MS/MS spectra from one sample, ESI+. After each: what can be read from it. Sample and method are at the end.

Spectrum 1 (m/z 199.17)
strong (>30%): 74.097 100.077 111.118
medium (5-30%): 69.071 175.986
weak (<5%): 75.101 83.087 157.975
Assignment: Fragments with one fitting formula: 111.118 C8H15+. Formula: undetermined. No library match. It comes off at 1392 s.

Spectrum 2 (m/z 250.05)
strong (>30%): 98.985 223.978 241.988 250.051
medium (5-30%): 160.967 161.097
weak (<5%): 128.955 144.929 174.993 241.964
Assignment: Reads as inorganic or metal-containing ion. It comes off at 1392 s.

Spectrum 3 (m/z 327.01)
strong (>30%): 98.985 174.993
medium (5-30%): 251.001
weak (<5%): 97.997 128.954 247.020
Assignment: Formula: undetermined. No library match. It comes off at 1394 s.

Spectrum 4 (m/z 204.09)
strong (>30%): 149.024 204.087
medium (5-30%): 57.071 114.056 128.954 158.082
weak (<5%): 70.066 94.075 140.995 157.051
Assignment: Formula: undetermined. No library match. It comes off at 1404 s.

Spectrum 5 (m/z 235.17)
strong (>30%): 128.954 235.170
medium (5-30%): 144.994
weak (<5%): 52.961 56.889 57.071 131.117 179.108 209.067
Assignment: Fragments with one fitting formula: 57.071 C4H9+. Formula: undetermined. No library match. It comes off at 1446 s.

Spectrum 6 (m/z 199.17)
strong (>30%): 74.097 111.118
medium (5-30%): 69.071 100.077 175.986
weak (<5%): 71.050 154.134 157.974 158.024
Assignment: Fragments with one fitting formula: 111.118 C8H15+. Formula: undetermined. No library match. It comes off at 1448 s.

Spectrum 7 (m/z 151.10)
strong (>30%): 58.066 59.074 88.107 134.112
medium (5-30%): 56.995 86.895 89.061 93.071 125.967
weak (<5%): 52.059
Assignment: Fragments with one fitting formula: 93.071 C7H9+. Formula: undetermined. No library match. It comes off at 1453 s.

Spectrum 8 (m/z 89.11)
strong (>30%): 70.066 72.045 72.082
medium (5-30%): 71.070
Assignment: Fragments with one fitting formula: 72.082 C4H10N+. Formula: undetermined. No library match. It comes off at 1475 s.

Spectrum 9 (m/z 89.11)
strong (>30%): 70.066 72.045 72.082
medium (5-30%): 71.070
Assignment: Fragments with one fitting formula: 72.082 C4H10N+. Formula: undetermined. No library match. It comes off at 1508 s.

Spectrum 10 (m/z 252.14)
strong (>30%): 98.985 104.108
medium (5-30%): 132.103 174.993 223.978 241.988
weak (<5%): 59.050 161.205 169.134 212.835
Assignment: Fragments with one fitting formula: 132.103 C6H14NO2+, 104.108 C5H14NO+. Formula: undetermined. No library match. It comes off at 1527 s.

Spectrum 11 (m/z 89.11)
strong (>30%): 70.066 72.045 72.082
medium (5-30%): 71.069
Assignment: Fragments with one fitting formula: 72.082 C4H10N+. Formula: undetermined. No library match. It comes off at 1531 s.

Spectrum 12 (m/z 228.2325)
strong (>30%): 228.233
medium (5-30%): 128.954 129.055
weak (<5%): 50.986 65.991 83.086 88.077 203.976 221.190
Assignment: Fragments with one fitting formula: 88.077 C4H10NO+, 83.086 C6H11+. Formula: undetermined. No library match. It comes off at 1533 s.

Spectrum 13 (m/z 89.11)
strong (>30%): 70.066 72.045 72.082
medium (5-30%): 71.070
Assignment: Fragments with one fitting formula: 72.082 C4H10N+. Formula: undetermined. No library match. It comes off at 1597 s.

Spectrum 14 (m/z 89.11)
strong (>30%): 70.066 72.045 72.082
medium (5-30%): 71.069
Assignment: Fragments with one fitting formula: 72.082 C4H10N+. Formula: undetermined. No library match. It comes off at 1665 s.

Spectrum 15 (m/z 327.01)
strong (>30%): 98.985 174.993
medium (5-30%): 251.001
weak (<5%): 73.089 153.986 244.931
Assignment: Formula: undetermined. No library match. It comes off at 1709 s.

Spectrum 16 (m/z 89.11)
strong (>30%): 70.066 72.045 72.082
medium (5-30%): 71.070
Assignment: Fragments with one fitting formula: 72.082 C4H10N+. Formula: undetermined. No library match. It comes off at 1711 s.

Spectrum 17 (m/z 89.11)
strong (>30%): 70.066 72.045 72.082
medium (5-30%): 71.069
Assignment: Fragments with one fitting formula: 72.082 C4H10N+. Formula: undetermined. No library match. It comes off at 1801 s.

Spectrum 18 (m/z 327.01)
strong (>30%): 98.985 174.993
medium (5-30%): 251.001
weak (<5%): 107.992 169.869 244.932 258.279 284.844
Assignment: Formula: undetermined. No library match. It comes off at 1828 s.

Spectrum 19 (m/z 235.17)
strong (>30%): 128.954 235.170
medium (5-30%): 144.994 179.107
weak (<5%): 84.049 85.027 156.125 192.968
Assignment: Formula: undetermined. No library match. It comes off at 1854 s.

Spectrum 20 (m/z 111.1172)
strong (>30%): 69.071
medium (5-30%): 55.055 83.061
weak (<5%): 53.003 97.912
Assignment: Fragments with one fitting formula: 69.071 C5H9+. Formula: undetermined. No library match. It comes off at 1858 s.

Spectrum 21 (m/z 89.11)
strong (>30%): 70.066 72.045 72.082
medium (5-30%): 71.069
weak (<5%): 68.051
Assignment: Fragments with one fitting formula: 72.082 C4H10N+. Formula: undetermined. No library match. It comes off at 1867 s.

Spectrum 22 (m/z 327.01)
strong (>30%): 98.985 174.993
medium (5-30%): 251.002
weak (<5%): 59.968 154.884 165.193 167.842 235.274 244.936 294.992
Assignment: Formula: undetermined. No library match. It comes off at 1872 s.

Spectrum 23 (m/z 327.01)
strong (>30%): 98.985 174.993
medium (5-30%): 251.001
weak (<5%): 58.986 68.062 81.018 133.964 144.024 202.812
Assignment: Formula: undetermined. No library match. It comes off at 1894 s.

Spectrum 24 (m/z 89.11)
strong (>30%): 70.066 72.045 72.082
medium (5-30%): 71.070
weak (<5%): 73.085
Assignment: Fragments with one fitting formula: 72.082 C4H10N+. Formula: undetermined. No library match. It comes off at 1913 s.

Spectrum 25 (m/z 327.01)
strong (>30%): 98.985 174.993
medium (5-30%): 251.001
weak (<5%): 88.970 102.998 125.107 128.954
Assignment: Formula: undetermined. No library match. It comes off at 1960 s.

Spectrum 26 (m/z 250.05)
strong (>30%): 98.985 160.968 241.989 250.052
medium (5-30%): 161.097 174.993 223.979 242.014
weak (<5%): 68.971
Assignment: Reads as inorganic or metal-containing ion. It comes off at 1973 s.

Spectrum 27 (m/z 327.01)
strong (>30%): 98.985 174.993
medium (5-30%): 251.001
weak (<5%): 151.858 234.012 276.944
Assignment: Formula: undetermined. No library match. It comes off at 2004 s.

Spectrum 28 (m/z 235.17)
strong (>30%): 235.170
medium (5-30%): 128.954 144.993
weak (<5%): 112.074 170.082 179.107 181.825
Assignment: Formula: undetermined. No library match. It comes off at 2020 s.

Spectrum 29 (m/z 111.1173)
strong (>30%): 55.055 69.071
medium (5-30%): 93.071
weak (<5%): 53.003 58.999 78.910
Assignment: Fragments with one fitting formula: 69.071 C5H9+. Formula: undetermined. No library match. It comes off at 2033 s.

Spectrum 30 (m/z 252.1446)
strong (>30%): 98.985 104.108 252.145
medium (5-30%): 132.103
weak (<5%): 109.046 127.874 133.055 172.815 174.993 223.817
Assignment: Fragments with one fitting formula: 132.103 C6H14NO2+, 104.108 C5H14NO+. Formula: undetermined. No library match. It comes off at 2048 s.

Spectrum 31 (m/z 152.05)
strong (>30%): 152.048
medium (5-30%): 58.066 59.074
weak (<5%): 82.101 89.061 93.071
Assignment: Fragments with one fitting formula: 89.061 C4H9O2+. Formula: undetermined. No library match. It comes off at 2060 s.

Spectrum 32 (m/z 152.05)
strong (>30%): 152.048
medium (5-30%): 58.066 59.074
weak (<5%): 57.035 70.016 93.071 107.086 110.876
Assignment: Formula: undetermined. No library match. It comes off at 2092 s.

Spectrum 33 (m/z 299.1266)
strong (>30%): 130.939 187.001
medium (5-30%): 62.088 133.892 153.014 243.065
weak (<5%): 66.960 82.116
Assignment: Formula: undetermined. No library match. It comes off at 2094 s.

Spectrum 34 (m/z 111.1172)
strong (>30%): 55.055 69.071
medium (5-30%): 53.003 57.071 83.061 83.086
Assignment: Fragments with one fitting formula: 83.086 C6H11+, 69.071 C5H9+. Formula: undetermined. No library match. It comes off at 2096 s.

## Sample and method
Organism: Cellulomonas_sp
MS platform: Q Exactive
Preparation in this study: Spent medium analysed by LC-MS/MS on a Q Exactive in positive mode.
Material: spent medium
Treatment: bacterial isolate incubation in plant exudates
Strain: URHD0024
Method: Q Exactive, positive mode, LC-MS/MS
Data set: Avena isolates exudates uptake
Keywords: Avena, isolates, exudates, uptake
